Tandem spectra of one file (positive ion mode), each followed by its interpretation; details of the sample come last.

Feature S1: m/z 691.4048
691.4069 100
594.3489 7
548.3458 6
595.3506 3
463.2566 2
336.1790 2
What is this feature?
Best ion formula, uncertain: C37H56N4NaO7+. Retention 3.0 min.
Peak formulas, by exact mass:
691.4069: precursor
548.3458: C31H47N3NaO4+ (C6H9NO3 lost)

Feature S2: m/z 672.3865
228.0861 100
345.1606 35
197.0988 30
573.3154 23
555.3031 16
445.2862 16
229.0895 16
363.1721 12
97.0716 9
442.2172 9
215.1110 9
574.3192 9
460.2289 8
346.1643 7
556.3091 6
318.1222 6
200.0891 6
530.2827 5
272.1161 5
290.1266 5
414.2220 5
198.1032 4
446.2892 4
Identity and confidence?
[M+H]+ of C36H53N3O9, probably palmyramide A, CCCC1OC(=O)C(C(C)C)N=C(O)C(C(C)C)N(C)C(=O)C2CCCN2C(=O)C(Cc2ccccc2)OC(=O)C(C)OC(=O)C1(C)C. This ion alone may not settle the call. Retention 3.4 min.
Peak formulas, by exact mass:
573.3154: C31H45N2O8+ (C5H9NO lost)
460.2289: C20H34N3O9+
445.2862: C29H37N2O2+
442.2172: C20H32N3O8+
414.2220: C19H32N3O7+
363.1721: C25H21N3+•
345.1606: C22H21N2O2+
228.0861: C10H14NO5+

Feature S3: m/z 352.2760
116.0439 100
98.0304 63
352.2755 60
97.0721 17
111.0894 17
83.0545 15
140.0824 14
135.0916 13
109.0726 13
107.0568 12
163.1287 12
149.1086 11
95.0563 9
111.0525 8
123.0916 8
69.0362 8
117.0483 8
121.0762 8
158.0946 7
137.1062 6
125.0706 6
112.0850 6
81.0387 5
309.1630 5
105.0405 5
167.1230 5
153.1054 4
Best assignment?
Fragments with one fitting formula: 135.0916 C8H11N2+, 125.0706 C6H9N2O+, 123.0916 C7H11N2+, 121.0762 C7H9N2+. Retention 3.8 min.

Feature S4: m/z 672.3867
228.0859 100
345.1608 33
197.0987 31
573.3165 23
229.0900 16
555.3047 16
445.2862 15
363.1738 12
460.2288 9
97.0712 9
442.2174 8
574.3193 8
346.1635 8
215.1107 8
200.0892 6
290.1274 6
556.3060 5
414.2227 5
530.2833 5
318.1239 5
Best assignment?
[M+H]+ of C36H53N3O9, probably palmyramide A, CCCC1OC(=O)C(C(C)C)N=C(O)C(C(C)C)N(C)C(=O)C2CCCN2C(=O)C(Cc2ccccc2)OC(=O)C(C)OC(=O)C1(C)C. This ion alone may not settle the call. Retention 3.3 min.
Peak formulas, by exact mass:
573.3165: C31H45N2O8+ (C5H9NO lost)
555.3047: C31H43N2O7+ (C5H11NO2 lost)
460.2288: C20H34N3O9+
445.2862: C29H37N2O2+
442.2174: C20H32N3O8+
414.2227: C19H32N3O7+
363.1738: C27H23O+
345.1608: C22H21N2O2+
318.1239: C19H16N3O2+
228.0859: C10H14NO5+

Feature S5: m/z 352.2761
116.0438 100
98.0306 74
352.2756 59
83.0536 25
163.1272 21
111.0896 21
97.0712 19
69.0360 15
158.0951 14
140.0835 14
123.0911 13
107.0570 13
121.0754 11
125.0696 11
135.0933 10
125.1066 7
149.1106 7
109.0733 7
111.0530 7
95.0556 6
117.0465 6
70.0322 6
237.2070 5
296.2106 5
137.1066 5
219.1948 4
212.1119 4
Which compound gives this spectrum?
Fragments with one fitting formula: 123.0911 C7H11N2+, 121.0754 C7H9N2+. Retention 3.8 min.

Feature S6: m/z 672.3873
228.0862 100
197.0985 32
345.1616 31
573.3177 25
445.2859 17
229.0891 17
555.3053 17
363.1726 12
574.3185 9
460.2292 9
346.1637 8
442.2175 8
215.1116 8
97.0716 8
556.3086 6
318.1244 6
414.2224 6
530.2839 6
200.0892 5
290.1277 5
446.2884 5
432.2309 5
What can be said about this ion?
[M+H]+ of C36H53N3O9, probably palmyramide A, CCCC1OC(=O)C(C(C)C)N=C(O)C(C(C)C)N(C)C(=O)C2CCCN2C(=O)C(Cc2ccccc2)OC(=O)C(C)OC(=O)C1(C)C. This ion alone may not settle the call. Retention 3.4 min.
Peak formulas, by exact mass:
573.3177: C31H45N2O8+ (C5H9NO lost)
555.3053: C31H43N2O7+ (C5H11NO2 lost)
460.2292: C20H34N3O9+
445.2859: C29H37N2O2+
442.2175: C20H32N3O8+
414.2224: C19H32N3O7+
363.1726: C25H21N3+•
318.1244: C19H16N3O2+
290.1277: C18H16N3O+
228.0862: C10H14NO5+

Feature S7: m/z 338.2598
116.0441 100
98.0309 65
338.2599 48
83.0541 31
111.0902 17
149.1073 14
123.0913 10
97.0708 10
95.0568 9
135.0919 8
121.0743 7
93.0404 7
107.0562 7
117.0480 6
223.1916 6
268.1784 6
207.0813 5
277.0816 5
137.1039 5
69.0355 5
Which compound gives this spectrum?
Fragments with one fitting formula: 149.1073 C9H13N2+, 135.0919 C8H11N2+, 123.0913 C7H11N2+. Retention 3.3 min.

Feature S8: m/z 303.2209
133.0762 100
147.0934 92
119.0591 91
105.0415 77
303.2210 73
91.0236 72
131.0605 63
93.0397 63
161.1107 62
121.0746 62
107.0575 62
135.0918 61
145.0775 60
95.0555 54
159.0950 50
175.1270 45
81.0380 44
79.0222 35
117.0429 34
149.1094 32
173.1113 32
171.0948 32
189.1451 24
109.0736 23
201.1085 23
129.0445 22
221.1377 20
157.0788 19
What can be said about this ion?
Not annotated. Retention 4.0 min.

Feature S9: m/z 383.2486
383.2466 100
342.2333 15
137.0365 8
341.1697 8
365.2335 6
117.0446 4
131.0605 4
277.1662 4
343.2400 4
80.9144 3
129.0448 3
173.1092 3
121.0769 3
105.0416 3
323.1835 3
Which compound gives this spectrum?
Fragments with one fitting formula: 131.0605 C8H7N2+, 129.0448 C8H5N2+, 117.0446 C7H5N2+. Retention 4.0 min.

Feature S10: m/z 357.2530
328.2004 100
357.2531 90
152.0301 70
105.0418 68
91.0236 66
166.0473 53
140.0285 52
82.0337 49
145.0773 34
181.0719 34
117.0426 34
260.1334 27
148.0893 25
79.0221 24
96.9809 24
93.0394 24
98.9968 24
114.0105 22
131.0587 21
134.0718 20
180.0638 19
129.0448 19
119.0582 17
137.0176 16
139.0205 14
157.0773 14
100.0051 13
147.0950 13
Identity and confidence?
Fragments with one fitting formula: 129.0448 C8H5N2+. Retention 2.4 min.

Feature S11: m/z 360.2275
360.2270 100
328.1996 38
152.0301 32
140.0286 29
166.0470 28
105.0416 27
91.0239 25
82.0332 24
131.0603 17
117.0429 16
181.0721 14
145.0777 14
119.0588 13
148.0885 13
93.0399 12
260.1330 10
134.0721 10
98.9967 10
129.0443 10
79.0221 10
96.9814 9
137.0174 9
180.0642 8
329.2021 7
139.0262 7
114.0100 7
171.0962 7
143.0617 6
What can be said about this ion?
Mass differences fit CH4O to 328.1996. Fragments with one fitting formula: 131.0603 C8H7N2+, 129.0443 C8H5N2+. Retention 2.4 min.

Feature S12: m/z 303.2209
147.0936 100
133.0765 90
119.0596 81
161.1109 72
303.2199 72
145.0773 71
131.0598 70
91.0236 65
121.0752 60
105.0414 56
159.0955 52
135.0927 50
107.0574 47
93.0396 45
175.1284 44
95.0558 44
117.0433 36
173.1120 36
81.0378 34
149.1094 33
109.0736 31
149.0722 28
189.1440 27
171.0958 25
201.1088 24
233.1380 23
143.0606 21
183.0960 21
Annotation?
Not annotated. Retention 4.0 min.

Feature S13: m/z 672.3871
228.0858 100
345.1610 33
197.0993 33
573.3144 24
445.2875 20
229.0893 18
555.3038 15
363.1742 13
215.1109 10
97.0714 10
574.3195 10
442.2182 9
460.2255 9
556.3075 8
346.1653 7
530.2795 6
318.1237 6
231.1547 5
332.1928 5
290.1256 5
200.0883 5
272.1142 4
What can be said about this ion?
[M+H]+ of C36H53N3O9, probably palmyramide A, CCCC1OC(=O)C(C(C)C)N=C(O)C(C(C)C)N(C)C(=O)C2CCCN2C(=O)C(Cc2ccccc2)OC(=O)C(C)OC(=O)C1(C)C. This ion alone may not settle the call. Retention 3.3 min.
Peak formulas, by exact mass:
556.3075: C35H42NO5+ (CH12N2O4 lost)
445.2875: C34H37+
442.2182: C20H32N3O8+
363.1742: C27H23O+
345.1610: C22H21N2O2+
318.1237: C19H16N3O2+
228.0858: C10H14NO5+
200.0883: C4H14N3O6+

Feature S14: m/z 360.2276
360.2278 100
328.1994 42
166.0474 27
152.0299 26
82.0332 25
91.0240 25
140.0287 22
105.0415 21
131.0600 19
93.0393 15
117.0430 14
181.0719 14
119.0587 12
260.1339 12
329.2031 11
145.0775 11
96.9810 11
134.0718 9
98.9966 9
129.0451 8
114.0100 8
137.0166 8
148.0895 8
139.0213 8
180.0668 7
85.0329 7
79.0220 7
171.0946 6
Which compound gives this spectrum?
Fragments with one fitting formula: 131.0600 C8H7N2+, 129.0451 C8H5N2+. Retention 2.4 min.

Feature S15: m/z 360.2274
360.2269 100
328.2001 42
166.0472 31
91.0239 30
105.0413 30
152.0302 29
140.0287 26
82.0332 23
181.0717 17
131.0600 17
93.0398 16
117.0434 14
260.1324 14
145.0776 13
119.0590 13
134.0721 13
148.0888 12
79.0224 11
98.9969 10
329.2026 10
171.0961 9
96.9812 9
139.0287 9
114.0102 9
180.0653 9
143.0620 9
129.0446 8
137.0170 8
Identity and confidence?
Mass differences fit CH4O to 328.2001. Fragments with one fitting formula: 131.0600 C8H7N2+, 129.0446 C8H5N2+. Retention 2.4 min.

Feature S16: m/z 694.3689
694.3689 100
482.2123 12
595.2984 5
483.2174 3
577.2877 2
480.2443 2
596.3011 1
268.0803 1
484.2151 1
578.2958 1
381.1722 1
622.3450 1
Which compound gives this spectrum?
[M+Na]+ of C36H53N3O9, probably palmyramide A, CCCC1OC(=O)C(C(C)C)N=C(O)C(C(C)C)N(C)C(=O)C2CCCN2C(=O)C(Cc2ccccc2)OC(=O)C(C)OC(=O)C1(C)C. Retention 3.3 min.
Peak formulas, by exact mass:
694.3689: precursor
622.3450: C33H49N3NaO7+ (C3H4O2 lost)
595.2984: C31H44N2NaO8+ (C5H9NO lost)
577.2877: C31H42N2NaO7+ (C5H11NO2 lost)
480.2443: C22H37N2NaO8+•
Candidates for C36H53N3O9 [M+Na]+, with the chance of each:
palmyramide A, CCCC1OC(=O)C(C(C)C)N=C(O)C(C(C)C)N(C)C(=O)C2CCCN2C(=O)C(Cc2ccccc2)OC(=O)C(C)OC(=O)C1(C)C: 76%
not listed: 24%

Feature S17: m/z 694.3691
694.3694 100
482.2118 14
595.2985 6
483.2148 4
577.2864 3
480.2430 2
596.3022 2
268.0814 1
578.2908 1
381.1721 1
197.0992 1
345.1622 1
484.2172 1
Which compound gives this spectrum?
[M+Na]+ of C36H53N3O9, probably palmyramide A, CCCC1OC(=O)C(C(C)C)N=C(O)C(C(C)C)N(C)C(=O)C2CCCN2C(=O)C(Cc2ccccc2)OC(=O)C(C)OC(=O)C1(C)C. Retention 3.3 min.
Peak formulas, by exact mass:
694.3694: precursor
595.2985: C31H44N2NaO8+ (C5H9NO lost)
577.2864: C31H42N2NaO7+ (C5H11NO2 lost)
480.2430: C22H37N2NaO8+•
268.0814: C12H14NO6+
Candidates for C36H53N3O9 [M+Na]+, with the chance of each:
palmyramide A, CCCC1OC(=O)C(C(C)C)N=C(O)C(C(C)C)N(C)C(=O)C2CCCN2C(=O)C(Cc2ccccc2)OC(=O)C(C)OC(=O)C1(C)C: 76%
not listed: 24%

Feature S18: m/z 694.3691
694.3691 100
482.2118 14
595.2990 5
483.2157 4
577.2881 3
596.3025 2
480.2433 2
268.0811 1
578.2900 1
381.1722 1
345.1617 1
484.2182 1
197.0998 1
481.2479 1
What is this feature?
[M+Na]+ of C36H53N3O9, probably palmyramide A, CCCC1OC(=O)C(C(C)C)N=C(O)C(C(C)C)N(C)C(=O)C2CCCN2C(=O)C(Cc2ccccc2)OC(=O)C(C)OC(=O)C1(C)C. Retention 3.3 min.
Peak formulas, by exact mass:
694.3691: precursor
595.2990: C31H44N2NaO8+ (C5H9NO lost)
577.2881: C31H42N2NaO7+ (C5H11NO2 lost)
480.2433: C22H37N2NaO8+•
268.0811: C12H14NO6+
Candidates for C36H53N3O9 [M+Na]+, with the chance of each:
palmyramide A, CCCC1OC(=O)C(C(C)C)N=C(O)C(C(C)C)N(C)C(=O)C2CCCN2C(=O)C(Cc2ccccc2)OC(=O)C(C)OC(=O)C1(C)C: 76%
not listed: 24%

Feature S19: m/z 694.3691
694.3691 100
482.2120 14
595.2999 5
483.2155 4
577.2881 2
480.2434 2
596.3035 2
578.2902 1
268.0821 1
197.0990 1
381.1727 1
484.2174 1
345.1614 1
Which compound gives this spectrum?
[M+Na]+ of C36H53N3O9, probably palmyramide A, CCCC1OC(=O)C(C(C)C)N=C(O)C(C(C)C)N(C)C(=O)C2CCCN2C(=O)C(Cc2ccccc2)OC(=O)C(C)OC(=O)C1(C)C. Retention 3.4 min.
Peak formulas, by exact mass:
694.3691: precursor
577.2881: C31H42N2NaO7+ (C5H11NO2 lost)
480.2434: C22H37N2NaO8+•
268.0821: C12H14NO6+
Candidates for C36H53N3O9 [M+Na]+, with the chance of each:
palmyramide A, CCCC1OC(=O)C(C(C)C)N=C(O)C(C(C)C)N(C)C(=O)C2CCCN2C(=O)C(Cc2ccccc2)OC(=O)C(C)OC(=O)C1(C)C: 76%
not listed: 24%

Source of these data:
Species: Moorena sp.
Instrument: impact HD
Study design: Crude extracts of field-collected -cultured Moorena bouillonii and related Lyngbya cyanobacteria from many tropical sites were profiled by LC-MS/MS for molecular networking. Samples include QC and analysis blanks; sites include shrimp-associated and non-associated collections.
Latitude and longitude as deposited: 14.28 S, 170.64 W
Extract: dichloromethane-methanol (2:1)
Material: cyanobacterial biomass
Setting: American Samoa
Title: Moorena bouillonii extracts
